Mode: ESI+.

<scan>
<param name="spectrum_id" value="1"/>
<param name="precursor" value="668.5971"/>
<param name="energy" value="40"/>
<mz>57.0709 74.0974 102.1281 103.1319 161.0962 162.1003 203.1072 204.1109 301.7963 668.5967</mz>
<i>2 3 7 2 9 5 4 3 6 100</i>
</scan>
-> Probably Cer 42:3;O2, C42H79NO3, as [M+Na]+. Another ion of the same compound would help confirm this. Estimated probability 0.89. Elutes at 7.4 min.

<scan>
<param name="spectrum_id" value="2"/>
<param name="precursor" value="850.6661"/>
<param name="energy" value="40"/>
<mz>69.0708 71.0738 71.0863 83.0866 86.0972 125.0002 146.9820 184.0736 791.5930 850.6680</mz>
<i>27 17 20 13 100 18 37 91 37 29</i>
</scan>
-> Main product ions: 146.9820 C2H5NaO4P+, 86.0972 C5H12N+. Tentative composition C48H94NNaO7P+. Likely class: Glycerophospholipids. Estimated probability 0.78. Elutes at 7.4 min.

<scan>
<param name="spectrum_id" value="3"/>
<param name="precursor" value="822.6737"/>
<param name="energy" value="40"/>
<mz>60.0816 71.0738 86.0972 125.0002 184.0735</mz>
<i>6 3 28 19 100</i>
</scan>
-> Low-mass fragments fit 86.0972 C5H12N+, 60.0816 C3H10N+. Elutes at 7.4 min.

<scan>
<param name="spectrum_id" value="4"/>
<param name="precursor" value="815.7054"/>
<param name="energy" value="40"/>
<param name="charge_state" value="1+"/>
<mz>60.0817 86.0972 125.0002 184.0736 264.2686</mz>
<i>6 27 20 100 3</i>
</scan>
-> Low-mass fragments fit 86.0972 C5H12N+, 60.0817 C3H10N+. Elutes at 7.4 min.

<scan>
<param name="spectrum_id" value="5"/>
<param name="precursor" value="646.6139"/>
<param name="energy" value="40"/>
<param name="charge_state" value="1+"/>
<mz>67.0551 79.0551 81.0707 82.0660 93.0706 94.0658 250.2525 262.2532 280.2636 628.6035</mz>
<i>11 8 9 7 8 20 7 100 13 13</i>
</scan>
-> Fragment formulas: 94.0658 C6H8N+, 81.0707 C6H9+, 67.0551 C5H7+. Ion formula C42H80NO3+; adduct and structure open. Elutes at 7.4 min.

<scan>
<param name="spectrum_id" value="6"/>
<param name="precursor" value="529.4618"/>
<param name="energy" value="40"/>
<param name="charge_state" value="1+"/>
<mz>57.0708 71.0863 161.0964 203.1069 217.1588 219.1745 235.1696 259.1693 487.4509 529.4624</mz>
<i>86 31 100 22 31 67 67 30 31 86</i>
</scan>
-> Peaks explained: 161.0964 C11H13O+, 57.0708 C4H9+. Tentative composition C35H61O3+. Estimated probability 0.69. Elutes at 7.4 min.
Possible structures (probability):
  CCCCCCCCCCCCCCCCCCOC(=O)CC(O)c1cc(C(C)(C)C)c(O)c(C(C)(C)C)c1 as [M+H-H2O]+: 0.30
  CCCCCCCCCCCCCCCCCCOC(=O)C=Cc1cc(C(C)(C)C)c(O)c(C(C)(C)C)c1 as [M+H]+: 0.12
  not listed: 0.58

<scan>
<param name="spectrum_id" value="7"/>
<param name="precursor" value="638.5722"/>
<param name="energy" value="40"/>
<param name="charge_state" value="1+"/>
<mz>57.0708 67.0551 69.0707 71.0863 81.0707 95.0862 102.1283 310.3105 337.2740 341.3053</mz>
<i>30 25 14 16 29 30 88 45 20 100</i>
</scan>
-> Assigned ions: 95.0862 C7H11+, 81.0707 C6H9+, 57.0708 C4H9+. Ion formula C39H76NO5+; adduct and structure open. Likely class: Glycerolipids. Estimated probability 0.98. Elutes at 7.4 min.

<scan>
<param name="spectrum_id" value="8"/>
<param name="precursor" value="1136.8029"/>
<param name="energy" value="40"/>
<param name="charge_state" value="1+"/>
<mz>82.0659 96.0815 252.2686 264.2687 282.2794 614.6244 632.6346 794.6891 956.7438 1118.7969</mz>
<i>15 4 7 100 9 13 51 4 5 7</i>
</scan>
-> Assigned ions: 1118.7969 C60H112NO17+, 956.7438 C54H102NO12+, 794.6891 C48H92NO7+, 82.0659 C5H8N+. Ion formula C60H114NO18+; adduct and structure open. Elutes at 7.4 min.

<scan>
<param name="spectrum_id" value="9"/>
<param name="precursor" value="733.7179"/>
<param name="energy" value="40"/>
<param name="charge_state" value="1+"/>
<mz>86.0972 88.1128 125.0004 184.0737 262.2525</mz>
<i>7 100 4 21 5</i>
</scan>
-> Formula candidates: C47H93N2O3+ (58% of fragment height). If right, neutral C47H92N2O3, [M+H]+. Low-mass fragments fit 88.1128 C5H14N+, 86.0972 C5H12N+. Elutes at 7.4 min.

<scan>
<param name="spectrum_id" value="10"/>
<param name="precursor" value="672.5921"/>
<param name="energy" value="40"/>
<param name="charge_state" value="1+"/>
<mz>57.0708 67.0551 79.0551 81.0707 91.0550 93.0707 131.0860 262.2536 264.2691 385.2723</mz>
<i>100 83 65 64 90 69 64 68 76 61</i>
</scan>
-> Tentative composition C43H78NO4+. Another ion of the same compound would help confirm this. Estimated probability 0.84. Elutes at 7.4 min.

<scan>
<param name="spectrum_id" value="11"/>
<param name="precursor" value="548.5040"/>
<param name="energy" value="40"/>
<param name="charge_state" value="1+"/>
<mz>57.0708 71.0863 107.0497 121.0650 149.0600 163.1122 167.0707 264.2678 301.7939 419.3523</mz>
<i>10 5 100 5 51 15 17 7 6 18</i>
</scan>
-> Fragments: 167.0707 C9H11O3+, 163.1122 C11H15O+, 149.0600 C9H9O2+, 107.0497 C7H7O+, 71.0863 C5H11+, 57.0708 C4H9+. [M+NH4]+ of C35H62O3; probably Irganox 1076, CCCCCCCCCCCCCCCCCCOC(=O)CCc1cc(C(C)(C)C)c(O)c(C(C)(C)C)c1 or a near isomer. Likely class: Fatty Acyls. Estimated probability 0.78. Elutes at 7.4 min.
Possible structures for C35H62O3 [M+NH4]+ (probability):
  Irganox 1076, CCCCCCCCCCCCCCCCCCOC(=O)CCc1cc(C(C)(C)C)c(O)c(C(C)(C)C)c1: 0.78
  not listed: 0.22

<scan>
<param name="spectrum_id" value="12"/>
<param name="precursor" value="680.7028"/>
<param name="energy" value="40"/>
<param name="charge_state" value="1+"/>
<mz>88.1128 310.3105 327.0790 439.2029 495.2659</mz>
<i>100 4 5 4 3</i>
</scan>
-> Formula candidates: C43H90N3O2+ (39% of fragment height). Low-mass fragments fit 88.1128 C5H14N+. Elutes at 7.4 min.

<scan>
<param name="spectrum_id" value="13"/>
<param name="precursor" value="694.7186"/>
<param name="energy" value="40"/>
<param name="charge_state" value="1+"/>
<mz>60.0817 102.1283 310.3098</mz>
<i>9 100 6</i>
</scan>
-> Formula candidates: C44H92N3O2+ (70% of fragment height). If C44H92N3O2+: assigned ions: 102.1283 C6H16N+, 60.0817 C3H10N+. Elutes at 7.4 min.

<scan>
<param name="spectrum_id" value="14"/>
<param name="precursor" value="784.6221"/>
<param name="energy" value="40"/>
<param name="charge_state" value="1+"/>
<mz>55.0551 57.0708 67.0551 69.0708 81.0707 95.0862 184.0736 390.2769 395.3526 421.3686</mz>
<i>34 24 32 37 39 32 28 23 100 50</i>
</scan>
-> Fragment formulas: 81.0707 C6H9+, 69.0708 C5H9+, 55.0551 C4H7+. Ion formula C45H87NO7P+; adduct and structure open. Likely class: Glycerophospholipids. Estimated probability 0.97. Elutes at 7.4 min.

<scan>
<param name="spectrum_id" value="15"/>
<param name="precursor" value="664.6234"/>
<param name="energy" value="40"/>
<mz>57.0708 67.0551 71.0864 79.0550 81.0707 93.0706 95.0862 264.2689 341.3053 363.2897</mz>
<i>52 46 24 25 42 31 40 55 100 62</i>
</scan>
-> Low-mass fragments fit 81.0707 C6H9+, 67.0551 C5H7+, 57.0708 C4H9+. The spectrum may be mixed. Elutes at 7.4 min.

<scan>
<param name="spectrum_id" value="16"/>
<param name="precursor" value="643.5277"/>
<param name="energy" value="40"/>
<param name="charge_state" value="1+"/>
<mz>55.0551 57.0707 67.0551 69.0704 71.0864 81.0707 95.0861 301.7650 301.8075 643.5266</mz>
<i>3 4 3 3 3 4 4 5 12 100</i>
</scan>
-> Low-mass fragments fit 95.0861 C7H11+, 81.0707 C6H9+, 57.0707 C4H9+. Elutes at 7.4 min.

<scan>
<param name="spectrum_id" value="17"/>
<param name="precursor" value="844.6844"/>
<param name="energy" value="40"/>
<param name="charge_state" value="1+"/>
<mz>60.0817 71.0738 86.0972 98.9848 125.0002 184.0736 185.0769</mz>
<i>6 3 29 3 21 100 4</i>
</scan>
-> Low-mass fragments fit 86.0972 C5H12N+, 60.0817 C3H10N+. Elutes at 7.4 min.

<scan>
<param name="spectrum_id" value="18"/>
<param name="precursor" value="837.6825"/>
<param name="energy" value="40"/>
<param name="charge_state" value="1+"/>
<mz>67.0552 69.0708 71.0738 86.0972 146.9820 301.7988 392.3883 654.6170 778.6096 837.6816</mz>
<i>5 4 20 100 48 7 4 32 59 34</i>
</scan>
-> Likely formula C47H95N2O6P ([M+Na]+, ion C47H95N2NaO6P+). Likely class: Sphingolipids. Estimated probability 0.84. Elutes at 7.5 min.

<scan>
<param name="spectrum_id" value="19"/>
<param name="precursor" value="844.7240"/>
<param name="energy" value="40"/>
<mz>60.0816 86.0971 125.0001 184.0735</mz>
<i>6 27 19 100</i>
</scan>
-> Tentative composition C48H99N3O6P+. Another ion of the same compound would help confirm this. Estimated probability 0.65. The spectrum may be mixed. Elutes at 7.5 min.

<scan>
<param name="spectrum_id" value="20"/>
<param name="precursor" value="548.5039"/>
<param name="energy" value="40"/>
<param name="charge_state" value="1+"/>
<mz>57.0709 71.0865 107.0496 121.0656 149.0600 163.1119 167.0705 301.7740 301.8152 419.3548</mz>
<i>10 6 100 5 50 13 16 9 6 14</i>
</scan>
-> Assigned ions: 167.0705 C9H11O3+, 149.0600 C9H9O2+, 107.0496 C7H7O+. [M+NH4]+ of C35H62O3; probably Irganox 1076, CCCCCCCCCCCCCCCCCCOC(=O)CCc1cc(C(C)(C)C)c(O)c(C(C)(C)C)c1 or a near isomer. Likely class: Fatty Acyls. Estimated probability 0.78. Elutes at 7.5 min.
Possible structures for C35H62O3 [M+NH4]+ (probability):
  Irganox 1076, CCCCCCCCCCCCCCCCCCOC(=O)CCc1cc(C(C)(C)C)c(O)c(C(C)(C)C)c1: 0.78
  not listed: 0.22

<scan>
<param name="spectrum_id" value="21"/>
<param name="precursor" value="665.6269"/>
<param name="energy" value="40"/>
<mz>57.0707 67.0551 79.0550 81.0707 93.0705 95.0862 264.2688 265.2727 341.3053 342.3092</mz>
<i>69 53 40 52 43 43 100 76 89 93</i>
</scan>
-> Ion formula C42H82NO4+; adduct and structure open. What was isolated is the M+1 isotope of that ion. Estimated probability 0.97. The spectrum may be mixed. Elutes at 7.5 min.

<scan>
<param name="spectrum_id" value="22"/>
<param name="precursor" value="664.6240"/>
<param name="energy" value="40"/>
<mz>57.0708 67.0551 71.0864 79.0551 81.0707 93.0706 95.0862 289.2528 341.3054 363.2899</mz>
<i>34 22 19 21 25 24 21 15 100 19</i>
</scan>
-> Ion formula C42H82NO4+; adduct and structure open. A better scan would help confirm this. Estimated probability 0.97. The spectrum may be mixed. Elutes at 7.5 min.

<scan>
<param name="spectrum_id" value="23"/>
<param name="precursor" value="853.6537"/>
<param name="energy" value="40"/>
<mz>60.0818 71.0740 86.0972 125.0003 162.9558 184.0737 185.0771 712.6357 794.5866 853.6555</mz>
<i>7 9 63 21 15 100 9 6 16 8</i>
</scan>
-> Losses from the precursor: C3H9N to 794.5866. Low-mass fragments fit 86.0972 C5H12N+. Elutes at 7.6 min.

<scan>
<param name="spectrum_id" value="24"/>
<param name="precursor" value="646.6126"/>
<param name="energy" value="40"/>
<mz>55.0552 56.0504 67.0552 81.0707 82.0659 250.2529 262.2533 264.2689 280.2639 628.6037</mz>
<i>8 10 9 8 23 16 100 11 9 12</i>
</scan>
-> Assigned ions: 82.0659 C5H8N+, 67.0552 C5H7+, 56.0504 C3H6N+. Ion formula C42H80NO3+; adduct and structure open. Elutes at 7.6 min.

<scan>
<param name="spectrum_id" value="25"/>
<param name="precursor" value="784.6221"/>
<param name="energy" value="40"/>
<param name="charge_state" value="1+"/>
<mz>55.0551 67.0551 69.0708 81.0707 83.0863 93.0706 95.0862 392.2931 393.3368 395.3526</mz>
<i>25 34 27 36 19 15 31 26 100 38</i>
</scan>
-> Peaks explained: 81.0707 C6H9+, 67.0551 C5H7+. Ion formula C45H87NO7P+; adduct and structure open. Likely class: Glycerophospholipids. Estimated probability 0.97. Elutes at 7.6 min.

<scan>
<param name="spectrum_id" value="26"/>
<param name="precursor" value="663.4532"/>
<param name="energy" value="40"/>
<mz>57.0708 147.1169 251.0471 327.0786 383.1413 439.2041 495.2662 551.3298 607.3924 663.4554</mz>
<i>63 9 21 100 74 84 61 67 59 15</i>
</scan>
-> Formula candidates: C44H59N2O3+ (86% of fragment height). Low-mass fragments fit 57.0708 C4H9+. Elutes at 7.6 min.

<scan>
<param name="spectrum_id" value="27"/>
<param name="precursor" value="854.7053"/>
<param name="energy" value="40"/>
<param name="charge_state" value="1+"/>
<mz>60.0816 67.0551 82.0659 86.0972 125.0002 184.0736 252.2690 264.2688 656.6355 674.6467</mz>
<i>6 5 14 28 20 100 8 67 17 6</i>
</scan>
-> Low-mass fragments fit 86.0972 C5H12N+, 82.0659 C5H8N+, 60.0816 C3H10N+. Elutes at 7.6 min.

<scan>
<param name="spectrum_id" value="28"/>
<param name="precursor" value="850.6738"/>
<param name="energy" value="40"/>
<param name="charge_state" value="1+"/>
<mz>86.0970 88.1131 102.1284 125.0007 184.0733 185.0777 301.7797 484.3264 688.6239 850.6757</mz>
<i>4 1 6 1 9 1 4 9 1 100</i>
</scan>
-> Losses from the precursor: C6H10O5 to 688.6239. Low-mass fragments fit 102.1284 C6H16N+, 88.1131 C5H14N+, 86.0970 C5H12N+. Elutes at 7.6 min.

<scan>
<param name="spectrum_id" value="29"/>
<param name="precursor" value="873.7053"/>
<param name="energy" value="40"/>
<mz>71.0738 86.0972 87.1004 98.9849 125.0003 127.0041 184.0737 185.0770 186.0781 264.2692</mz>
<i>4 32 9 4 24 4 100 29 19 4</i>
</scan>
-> Likely formula C49H94NO8P ([M+NH4]+, ion C49H98N2O8P+). Estimated probability 0.70. Elutes at 7.6 min.

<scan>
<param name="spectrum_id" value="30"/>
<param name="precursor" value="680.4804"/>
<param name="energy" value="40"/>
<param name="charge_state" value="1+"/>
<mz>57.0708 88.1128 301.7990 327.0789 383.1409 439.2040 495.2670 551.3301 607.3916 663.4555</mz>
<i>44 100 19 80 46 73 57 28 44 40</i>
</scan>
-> Peaks explained: 327.0789 C18H16O4P+, 57.0708 C4H9+. Tentative composition C42H67NO4P+. Estimated probability 0.55. Elutes at 7.6 min.

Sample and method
Species: Homo sapiens
MS platform: Thermo Q Exactive HF hybrid Orbitrap
Sample metadata: treatment: mock infection (DMEM only); strain: A549; material: A549 cells; time: 4 days
Project: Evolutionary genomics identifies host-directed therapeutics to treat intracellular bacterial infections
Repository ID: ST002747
